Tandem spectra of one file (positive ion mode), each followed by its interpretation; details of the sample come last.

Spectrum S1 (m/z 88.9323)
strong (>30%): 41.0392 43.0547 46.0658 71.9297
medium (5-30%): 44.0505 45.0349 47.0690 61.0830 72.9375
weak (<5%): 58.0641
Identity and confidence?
Probably not a sample metabolite as such: iron adduct ion, FeHO2+.

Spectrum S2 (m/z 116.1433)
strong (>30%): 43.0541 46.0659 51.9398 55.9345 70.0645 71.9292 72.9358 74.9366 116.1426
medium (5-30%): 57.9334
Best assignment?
Likely formula C7H17N ([M+H]+, ion C7H18N+). Much of the strong signal is not assigned to this ion.

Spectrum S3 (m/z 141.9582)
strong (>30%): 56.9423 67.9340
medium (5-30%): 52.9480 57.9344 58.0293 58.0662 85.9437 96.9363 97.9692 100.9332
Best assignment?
Likely inorganic or metal-containing ion.

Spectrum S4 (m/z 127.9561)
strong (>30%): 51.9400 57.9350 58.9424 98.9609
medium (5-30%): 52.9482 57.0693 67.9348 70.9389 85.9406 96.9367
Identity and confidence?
Likely inorganic or metal-containing ion.

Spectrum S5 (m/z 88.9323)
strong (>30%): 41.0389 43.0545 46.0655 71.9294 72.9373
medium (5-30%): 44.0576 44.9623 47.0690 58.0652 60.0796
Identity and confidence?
Probably not a sample metabolite as such: iron adduct ion, FeHO2+.

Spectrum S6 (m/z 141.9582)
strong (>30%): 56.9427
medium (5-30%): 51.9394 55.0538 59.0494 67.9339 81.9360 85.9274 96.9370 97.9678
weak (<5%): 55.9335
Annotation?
Likely inorganic or metal-containing ion.

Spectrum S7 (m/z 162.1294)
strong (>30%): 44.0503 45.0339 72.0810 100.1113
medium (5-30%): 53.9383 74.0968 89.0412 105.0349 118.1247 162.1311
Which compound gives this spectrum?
Low-mass fragments fit 100.1113 C6H14N+, 72.0810 C4H10N+, 44.0503 C2H6N+.

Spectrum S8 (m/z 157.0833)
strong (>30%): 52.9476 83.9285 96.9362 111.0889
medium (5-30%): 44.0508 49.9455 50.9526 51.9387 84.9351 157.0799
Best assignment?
Likely inorganic or metal-containing ion.

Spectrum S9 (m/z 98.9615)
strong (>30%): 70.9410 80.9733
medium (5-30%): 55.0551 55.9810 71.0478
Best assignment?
Likely inorganic or metal-containing ion.

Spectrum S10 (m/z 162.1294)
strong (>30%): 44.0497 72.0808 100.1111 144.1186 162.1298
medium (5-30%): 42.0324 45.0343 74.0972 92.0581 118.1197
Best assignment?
Losses from the precursor: H2O to 144.1186. Low-mass fragments fit 100.1111 C6H14N+, 72.0808 C4H10N+, 44.0497 C2H6N+.

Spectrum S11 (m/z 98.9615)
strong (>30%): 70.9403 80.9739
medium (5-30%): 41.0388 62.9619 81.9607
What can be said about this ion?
Likely inorganic or metal-containing ion.

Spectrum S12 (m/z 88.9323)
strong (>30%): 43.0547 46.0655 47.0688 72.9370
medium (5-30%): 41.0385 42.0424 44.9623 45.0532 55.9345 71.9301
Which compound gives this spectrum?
Probably not a sample metabolite as such: iron adduct ion, FeHO2+.

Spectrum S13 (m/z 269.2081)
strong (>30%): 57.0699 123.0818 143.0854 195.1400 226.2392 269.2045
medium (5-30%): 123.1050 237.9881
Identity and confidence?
Low-mass fragments fit 57.0699 C4H9+.

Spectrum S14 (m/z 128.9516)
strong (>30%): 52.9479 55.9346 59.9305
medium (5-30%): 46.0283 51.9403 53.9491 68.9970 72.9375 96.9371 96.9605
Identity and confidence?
Likely inorganic or metal-containing ion.

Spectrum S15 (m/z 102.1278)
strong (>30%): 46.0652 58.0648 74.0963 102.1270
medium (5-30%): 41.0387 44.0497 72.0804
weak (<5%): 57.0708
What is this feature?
Likely Triethylamine, CCN(CC)CC (C6H15N, [M+H]+).
Peak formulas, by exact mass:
m/z 102.1270 precursor
m/z 74.0963 C4H12N+ loss of C2H4
m/z 72.0804 C4H10N+ loss of C2H6
m/z 58.0648 C3H8N+ loss of C3H8
m/z 46.0652 C2H8N+ loss of C4H8
m/z 44.0497 C2H6N+ loss of C4H10
m/z 41.0387 C3H5+ loss of C3H11N
Chance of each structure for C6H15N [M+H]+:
0.80 Triethylamine, CCN(CC)CC
0.20 something else

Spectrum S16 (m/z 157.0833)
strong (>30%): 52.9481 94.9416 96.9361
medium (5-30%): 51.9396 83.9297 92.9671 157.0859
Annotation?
Likely inorganic or metal-containing ion.

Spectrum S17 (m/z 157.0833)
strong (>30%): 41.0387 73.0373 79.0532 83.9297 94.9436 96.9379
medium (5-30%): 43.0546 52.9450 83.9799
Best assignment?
Low-mass fragments fit 79.0532 C6H7+, 43.0546 C3H7+.

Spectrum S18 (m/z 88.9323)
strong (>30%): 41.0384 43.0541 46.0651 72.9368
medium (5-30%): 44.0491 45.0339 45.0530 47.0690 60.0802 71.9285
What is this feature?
Probably not a sample metabolite as such: iron adduct ion, FeHO2+.

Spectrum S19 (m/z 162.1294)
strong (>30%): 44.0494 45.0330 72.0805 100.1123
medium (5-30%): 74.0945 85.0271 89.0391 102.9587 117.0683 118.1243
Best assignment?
Low-mass fragments fit 100.1123 C6H14N+, 89.0391 C7H5+, 72.0805 C4H10N+, 44.0494 C2H6N+.

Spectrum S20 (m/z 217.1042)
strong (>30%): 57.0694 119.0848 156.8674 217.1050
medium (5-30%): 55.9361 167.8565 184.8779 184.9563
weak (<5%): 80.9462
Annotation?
Low-mass fragments fit 119.0848 C9H11+, 57.0694 C4H9+.

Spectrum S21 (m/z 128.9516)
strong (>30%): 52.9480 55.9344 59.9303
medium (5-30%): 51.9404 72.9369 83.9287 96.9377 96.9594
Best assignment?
Likely inorganic or metal-containing ion.

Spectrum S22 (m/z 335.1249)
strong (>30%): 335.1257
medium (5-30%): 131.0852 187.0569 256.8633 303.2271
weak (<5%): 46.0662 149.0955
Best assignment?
Ion formula probably C19H20NaO4+. A better scan would help confirm this.

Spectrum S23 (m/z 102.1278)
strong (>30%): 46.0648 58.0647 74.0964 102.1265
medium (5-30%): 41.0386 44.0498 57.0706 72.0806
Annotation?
Likely Triethylamine, CCN(CC)CC (C6H15N, [M+H]+). Likely class: Organonitrogen compounds.
Peak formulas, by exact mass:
m/z 102.1265 precursor
m/z 74.0964 C4H12N+ loss of C2H4
m/z 72.0806 C4H10N+ loss of C2H6
m/z 58.0647 C3H8N+ loss of C3H8
m/z 57.0706 C4H9+ loss of C2H7N
m/z 46.0648 C2H8N+ loss of C4H8
m/z 44.0498 C2H6N+ loss of C4H10
m/z 41.0386 C3H5+ loss of C3H11N
Chance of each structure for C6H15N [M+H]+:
0.80 Triethylamine, CCN(CC)CC
0.20 something else

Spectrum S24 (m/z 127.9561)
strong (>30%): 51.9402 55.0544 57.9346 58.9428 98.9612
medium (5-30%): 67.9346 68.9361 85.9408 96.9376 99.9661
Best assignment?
Likely inorganic or metal-containing ion.

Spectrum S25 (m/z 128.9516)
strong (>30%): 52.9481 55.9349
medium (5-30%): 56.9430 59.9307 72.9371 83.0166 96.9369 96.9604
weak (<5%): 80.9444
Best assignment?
Likely inorganic or metal-containing ion.

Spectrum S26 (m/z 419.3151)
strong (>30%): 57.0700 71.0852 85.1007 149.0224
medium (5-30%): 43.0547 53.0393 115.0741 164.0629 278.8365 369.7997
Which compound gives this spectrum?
Candidate ion formulas, none certain: C26H43O4+ (59% of fragment height). If right, neutral C26H42O4, [M+H]+. Assuming C26H43O4+: fragment formulas: 149.0224 C8H5O3+, 115.0741 C6H11O2+, 85.1007 C6H13+, 71.0852 C5H11+, 57.0700 C4H9+, 53.0393 C4H5+, 43.0547 C3H7+. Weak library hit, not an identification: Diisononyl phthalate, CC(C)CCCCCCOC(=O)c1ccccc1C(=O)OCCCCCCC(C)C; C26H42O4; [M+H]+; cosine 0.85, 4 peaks.

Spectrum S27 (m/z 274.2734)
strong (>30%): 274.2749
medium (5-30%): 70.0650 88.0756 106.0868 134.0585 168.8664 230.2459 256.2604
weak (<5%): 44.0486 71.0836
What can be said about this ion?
Ion formula C16H36NO2+; adduct and structure open.

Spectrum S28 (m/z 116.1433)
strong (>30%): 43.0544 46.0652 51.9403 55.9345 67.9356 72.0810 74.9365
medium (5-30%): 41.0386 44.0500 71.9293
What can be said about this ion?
Likely formula C7H17N ([M+H]+, ion C7H18N+). Much of the strong signal is not assigned to this ion.

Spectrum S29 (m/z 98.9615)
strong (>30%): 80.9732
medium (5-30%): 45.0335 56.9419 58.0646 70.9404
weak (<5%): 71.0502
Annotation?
Likely inorganic or metal-containing ion.

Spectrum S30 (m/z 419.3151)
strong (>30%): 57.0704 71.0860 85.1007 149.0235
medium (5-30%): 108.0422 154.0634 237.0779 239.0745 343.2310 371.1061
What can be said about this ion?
Ion formula probably C26H43O4+. The call may need more than this one scan.
Peak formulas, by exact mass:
m/z 149.0235 C8H5O3+
m/z 85.1007 C6H13+
m/z 71.0860 C5H11+
m/z 57.0704 C4H9+

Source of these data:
Organism or sample type: Homo sapiens
Instrument: 6545 Q-TOF LC/MS
Study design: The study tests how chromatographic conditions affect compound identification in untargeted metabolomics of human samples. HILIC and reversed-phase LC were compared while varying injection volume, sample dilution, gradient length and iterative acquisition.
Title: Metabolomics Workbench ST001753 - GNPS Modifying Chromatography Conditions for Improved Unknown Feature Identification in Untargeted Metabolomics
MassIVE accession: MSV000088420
